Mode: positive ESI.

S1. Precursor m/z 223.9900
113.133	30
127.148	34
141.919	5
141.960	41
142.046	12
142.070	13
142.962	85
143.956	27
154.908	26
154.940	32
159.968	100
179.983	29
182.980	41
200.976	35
Unknown. RT 75 s.

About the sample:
Organism: Homo sapiens
Acquired on: maXis
Study design: Saliva from children with severe dental caries and caries-free children was profiled by untargeted LC-MS/MS to check whether small-molecule profiles differ with oral health status. The results were compared with biosynthetic gene clusters predicted from oral metagenomes.
Clinical group: severe dental caries
Material: saliva
Dentition stage: Mixed
Method: C18 reverse phase, ESI positive, maXis
Extract: methanol-water (4:1)
Study: Children Saliva
Accession: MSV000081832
